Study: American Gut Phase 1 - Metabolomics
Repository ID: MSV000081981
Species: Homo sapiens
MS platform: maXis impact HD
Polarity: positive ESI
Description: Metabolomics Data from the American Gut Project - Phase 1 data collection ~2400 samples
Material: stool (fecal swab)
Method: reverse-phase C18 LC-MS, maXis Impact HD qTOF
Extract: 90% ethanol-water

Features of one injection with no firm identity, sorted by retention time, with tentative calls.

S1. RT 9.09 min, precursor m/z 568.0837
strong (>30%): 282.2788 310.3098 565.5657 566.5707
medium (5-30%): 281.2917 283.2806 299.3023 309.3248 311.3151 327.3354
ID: No annotation.

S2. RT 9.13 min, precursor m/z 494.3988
strong (>30%): 98.9838 [H4O4P+] 435.3638
medium (5-30%): 93.8799 99.1176 [C7H15+] 116.9959 267.1730 268.1738 397.7825 436.3609 492.5485
ID: Ion formula probably C26H57NO5P+. A better scan would help confirm this.

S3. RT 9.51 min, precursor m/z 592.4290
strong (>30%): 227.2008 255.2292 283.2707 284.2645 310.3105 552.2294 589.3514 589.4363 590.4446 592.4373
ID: Unassigned.

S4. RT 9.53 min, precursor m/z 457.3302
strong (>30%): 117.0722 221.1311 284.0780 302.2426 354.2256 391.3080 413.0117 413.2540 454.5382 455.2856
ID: Ion formula probably C29H45O4+. A better scan would help confirm this.
